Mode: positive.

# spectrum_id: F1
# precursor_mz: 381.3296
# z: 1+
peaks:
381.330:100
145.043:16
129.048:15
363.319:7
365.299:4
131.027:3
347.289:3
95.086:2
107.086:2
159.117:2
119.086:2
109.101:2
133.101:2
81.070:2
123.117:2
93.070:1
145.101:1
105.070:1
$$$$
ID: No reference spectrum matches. No formula scored well. Low-mass fragments fit 159.117 C12H15+, 123.117 C9H15+, 119.086 C9H11+, 109.101 C8H13+, 107.086 C8H11+, 105.070 C8H9+, 95.086 C7H11+, 93.070 C7H9+, 81.070 C6H9+. Retention 10.5 min.

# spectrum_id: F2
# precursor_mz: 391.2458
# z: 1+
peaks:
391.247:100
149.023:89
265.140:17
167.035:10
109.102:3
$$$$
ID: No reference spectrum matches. No formula scored well. Retention 10.5 min.

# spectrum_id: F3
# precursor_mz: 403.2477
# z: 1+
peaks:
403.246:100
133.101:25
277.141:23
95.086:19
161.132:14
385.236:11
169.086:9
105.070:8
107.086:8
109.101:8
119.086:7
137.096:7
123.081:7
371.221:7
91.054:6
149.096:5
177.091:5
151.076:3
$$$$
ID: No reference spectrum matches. No formula scored well. Low-mass fragments fit 169.086 C9H13O3+, 161.132 C12H17+, 149.096 C10H13O+, 137.096 C9H13O+, 123.081 C8H11O+, 119.086 C9H11+, 109.101 C8H13+, 107.086 C8H11+, 105.070 C8H9+, 95.086 C7H11+, 91.054 C7H7+. Retention 10.5 min.

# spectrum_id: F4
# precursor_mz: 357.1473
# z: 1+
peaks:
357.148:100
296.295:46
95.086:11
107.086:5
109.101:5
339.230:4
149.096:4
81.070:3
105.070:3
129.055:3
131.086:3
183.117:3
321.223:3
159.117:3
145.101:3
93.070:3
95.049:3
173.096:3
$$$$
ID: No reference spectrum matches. No formula scored well. Low-mass fragments fit 159.117 C12H15+, 149.096 C10H13O+, 131.086 C10H11+, 129.055 C6H9O3+, 109.101 C8H13+, 107.086 C8H11+, 105.070 C8H9+, 95.086 C7H11+, 95.049 C6H7O+, 93.070 C7H9+, 81.070 C6H9+. Retention 10.5 min.

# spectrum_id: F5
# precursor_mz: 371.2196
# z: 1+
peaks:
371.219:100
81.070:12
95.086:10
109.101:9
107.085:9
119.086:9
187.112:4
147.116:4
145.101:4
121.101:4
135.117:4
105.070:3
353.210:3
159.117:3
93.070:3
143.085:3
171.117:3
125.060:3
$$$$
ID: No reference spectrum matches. No formula scored well. Low-mass fragments fit 171.117 C13H15+, 159.117 C12H15+, 143.085 C11H11+, 135.117 C10H15+, 125.060 C7H9O2+, 121.101 C9H13+, 119.086 C9H11+, 109.101 C8H13+, 107.085 C8H11+, 105.070 C8H9+, 95.086 C7H11+, 93.070 C7H9+, 81.070 C6H9+. Retention 10.5 min.

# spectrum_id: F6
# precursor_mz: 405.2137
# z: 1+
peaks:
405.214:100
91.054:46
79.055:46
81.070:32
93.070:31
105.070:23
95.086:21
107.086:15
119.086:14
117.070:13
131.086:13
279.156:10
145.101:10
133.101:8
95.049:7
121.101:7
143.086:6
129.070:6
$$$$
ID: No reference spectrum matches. No formula scored well. Low-mass fragments fit 143.086 C11H11+, 131.086 C10H11+, 129.070 C10H9+, 121.101 C9H13+, 119.086 C9H11+, 117.070 C9H9+, 107.086 C8H11+, 105.070 C8H9+, 95.086 C7H11+, 95.049 C6H7O+, 93.070 C7H9+, 91.054 C7H7+, 81.070 C6H9+, 79.055 C6H7+. Retention 10.6 min.

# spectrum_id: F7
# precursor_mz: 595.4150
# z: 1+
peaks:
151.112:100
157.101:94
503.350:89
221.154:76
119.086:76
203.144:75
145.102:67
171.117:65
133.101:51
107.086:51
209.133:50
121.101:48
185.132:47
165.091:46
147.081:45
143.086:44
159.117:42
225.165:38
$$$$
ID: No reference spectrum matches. No formula scored well. Low-mass fragments fit 171.117 C13H15+, 165.091 C10H13O2+, 159.117 C12H15+, 151.112 C10H15O+, 143.086 C11H11+, 121.101 C9H13+, 119.086 C9H11+, 107.086 C8H11+. Retention 10.6 min.

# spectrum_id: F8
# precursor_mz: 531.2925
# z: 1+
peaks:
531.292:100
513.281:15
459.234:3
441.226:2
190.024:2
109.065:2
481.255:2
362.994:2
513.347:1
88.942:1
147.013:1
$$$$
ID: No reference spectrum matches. No formula scored well. Low-mass fragments fit 109.065 C7H9O+. Retention 10.6 min.

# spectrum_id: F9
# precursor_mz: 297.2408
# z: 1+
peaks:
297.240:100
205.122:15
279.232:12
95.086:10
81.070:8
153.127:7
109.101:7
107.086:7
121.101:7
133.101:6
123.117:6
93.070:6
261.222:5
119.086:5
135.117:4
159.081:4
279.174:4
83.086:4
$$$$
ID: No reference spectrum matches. No formula scored well. Low-mass fragments fit 135.117 C10H15+, 123.117 C9H15+, 121.101 C9H13+, 109.101 C8H13+, 107.086 C8H11+, 95.086 C7H11+, 93.070 C7H9+, 83.086 C6H11+, 81.070 C6H9+. Retention 10.6 min.

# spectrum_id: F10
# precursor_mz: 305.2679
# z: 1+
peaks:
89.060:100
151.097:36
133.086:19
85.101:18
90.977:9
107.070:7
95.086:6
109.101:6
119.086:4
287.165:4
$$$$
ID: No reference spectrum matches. No formula scored well. Low-mass fragments fit 151.097 C6H15O4+, 107.070 C4H11O3+, 95.086 C7H11+, 89.060 C4H9O2+, 85.101 C6H13+. Retention 10.7 min.

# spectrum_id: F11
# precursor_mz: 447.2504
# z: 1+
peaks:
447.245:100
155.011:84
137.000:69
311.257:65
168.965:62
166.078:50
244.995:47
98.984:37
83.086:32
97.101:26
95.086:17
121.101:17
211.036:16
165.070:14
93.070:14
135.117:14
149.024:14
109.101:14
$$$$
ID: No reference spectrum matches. No formula scored well. Low-mass fragments fit 135.117 C10H15+, 121.101 C9H13+, 109.101 C8H13+, 97.101 C7H13+, 95.086 C7H11+, 93.070 C7H9+, 83.086 C6H11+. Retention 10.7 min.

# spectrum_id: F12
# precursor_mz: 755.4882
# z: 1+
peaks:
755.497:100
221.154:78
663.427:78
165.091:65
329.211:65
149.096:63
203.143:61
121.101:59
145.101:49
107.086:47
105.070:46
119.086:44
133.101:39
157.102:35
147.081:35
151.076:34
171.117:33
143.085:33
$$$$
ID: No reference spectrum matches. No formula scored well. Low-mass fragments fit 171.117 C13H15+, 149.096 C10H13O+, 143.085 C11H11+, 121.101 C9H13+, 119.086 C9H11+, 107.086 C8H11+, 105.070 C8H9+. Retention 10.7 min.

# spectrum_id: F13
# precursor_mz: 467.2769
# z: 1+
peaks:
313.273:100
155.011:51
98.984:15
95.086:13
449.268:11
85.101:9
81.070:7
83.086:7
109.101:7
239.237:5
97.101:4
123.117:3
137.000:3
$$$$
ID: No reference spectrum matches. No formula scored well. Low-mass fragments fit 109.101 C8H13+, 95.086 C7H11+, 85.101 C6H13+, 83.086 C6H11+, 81.070 C6H9+. Retention 10.7 min.

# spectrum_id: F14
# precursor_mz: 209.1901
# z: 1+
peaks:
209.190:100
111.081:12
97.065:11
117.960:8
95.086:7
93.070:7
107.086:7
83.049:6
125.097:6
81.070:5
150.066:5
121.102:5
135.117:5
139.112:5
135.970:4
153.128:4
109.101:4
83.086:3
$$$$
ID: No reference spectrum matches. No formula scored well. Low-mass fragments fit 153.128 C10H17O+, 139.112 C9H15O+, 135.117 C10H15+, 125.097 C8H13O+, 121.102 C9H13+, 111.081 C7H11O+, 109.101 C8H13+, 107.086 C8H11+, 97.065 C6H9O+, 95.086 C7H11+, 93.070 C7H9+, 83.086 C6H11+, 83.049 C5H7O+, 81.070 C6H9+. Retention 10.8 min.

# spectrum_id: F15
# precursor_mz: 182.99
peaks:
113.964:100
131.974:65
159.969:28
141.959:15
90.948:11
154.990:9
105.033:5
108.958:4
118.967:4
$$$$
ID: Reads as inorganic or metal-containing ion. Estimated probability 0.80. Retention 10.8 min.

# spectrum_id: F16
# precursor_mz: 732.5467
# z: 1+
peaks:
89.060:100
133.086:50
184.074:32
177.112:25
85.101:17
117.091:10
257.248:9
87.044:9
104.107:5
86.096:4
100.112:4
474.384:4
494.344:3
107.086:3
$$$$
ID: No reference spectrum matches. No formula scored well. Low-mass fragments fit 117.091 C6H13O2+, 104.107 C5H14NO+, 89.060 C4H9O2+, 87.044 C4H7O2+, 85.101 C6H13+. Retention 10.8 min.

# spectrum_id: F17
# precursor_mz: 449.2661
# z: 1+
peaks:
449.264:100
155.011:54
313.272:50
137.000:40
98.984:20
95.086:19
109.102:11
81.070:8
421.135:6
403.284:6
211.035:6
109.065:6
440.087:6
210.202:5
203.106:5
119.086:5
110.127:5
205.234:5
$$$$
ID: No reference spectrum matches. No formula scored well. Low-mass fragments fit 119.086 C9H11+, 109.102 C8H13+, 109.065 C7H9O+, 95.086 C7H11+, 81.070 C6H9+. Retention 10.8 min.

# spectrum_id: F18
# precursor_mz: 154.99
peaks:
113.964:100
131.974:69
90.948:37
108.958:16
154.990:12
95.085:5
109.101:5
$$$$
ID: Reads as iron adduct ion (FeC4H7N2O+). Estimated probability 0.92. Retention 10.8 min.

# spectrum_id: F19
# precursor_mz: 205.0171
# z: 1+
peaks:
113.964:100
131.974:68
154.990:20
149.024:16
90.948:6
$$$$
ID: Reads as inorganic or metal-containing ion. Estimated probability 0.80. Retention 10.8 min.

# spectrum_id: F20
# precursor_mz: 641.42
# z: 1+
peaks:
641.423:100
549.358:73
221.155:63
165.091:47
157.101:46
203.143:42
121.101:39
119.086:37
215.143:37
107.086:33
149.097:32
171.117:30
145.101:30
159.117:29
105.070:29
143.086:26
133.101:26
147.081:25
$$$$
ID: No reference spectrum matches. No formula scored well. Low-mass fragments fit 171.117 C13H15+, 159.117 C12H15+, 149.097 C10H13O+, 143.086 C11H11+, 121.101 C9H13+, 119.086 C9H11+, 107.086 C8H11+, 105.070 C8H9+. Retention 10.8 min.

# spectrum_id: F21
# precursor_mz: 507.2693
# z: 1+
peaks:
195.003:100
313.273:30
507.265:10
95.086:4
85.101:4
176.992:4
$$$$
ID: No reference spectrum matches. No formula scored well. Retention 10.8 min.

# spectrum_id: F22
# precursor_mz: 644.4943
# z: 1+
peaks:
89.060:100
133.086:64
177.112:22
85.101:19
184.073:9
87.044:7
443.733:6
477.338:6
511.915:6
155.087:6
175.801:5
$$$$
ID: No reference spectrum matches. No formula scored well. Low-mass fragments fit 89.060 C4H9O2+, 87.044 C4H7O2+, 85.101 C6H13+. Retention 10.8 min.

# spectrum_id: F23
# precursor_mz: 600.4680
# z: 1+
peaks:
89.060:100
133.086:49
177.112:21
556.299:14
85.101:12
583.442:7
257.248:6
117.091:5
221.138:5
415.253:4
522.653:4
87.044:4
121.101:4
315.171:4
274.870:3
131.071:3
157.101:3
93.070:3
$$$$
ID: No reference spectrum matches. No formula scored well. Low-mass fragments fit 117.091 C6H13O2+, 89.060 C4H9O2+, 85.101 C6H13+. Retention 10.9 min.

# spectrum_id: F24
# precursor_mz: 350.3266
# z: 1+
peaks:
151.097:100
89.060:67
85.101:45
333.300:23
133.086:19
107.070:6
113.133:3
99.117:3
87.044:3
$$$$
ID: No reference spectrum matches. No formula scored well. Low-mass fragments fit 151.097 C6H15O4+, 107.070 C4H11O3+, 89.060 C4H9O2+, 85.101 C6H13+. Retention 10.9 min.

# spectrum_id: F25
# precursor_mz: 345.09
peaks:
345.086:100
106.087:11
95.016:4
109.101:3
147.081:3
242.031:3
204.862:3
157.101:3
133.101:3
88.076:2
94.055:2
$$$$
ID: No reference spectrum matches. No formula scored well. Low-mass fragments fit 109.101 C8H13+, 106.087 C4H12NO2+, 88.076 C4H10NO+. Retention 10.9 min.

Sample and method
Source given for the study: environmental samples
MS platform: Q Exactive
Latitude and longitude as deposited: 34.85 N, 121.46 W
Method: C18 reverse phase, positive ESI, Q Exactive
Material: seawater dissolved organic matter
Extract: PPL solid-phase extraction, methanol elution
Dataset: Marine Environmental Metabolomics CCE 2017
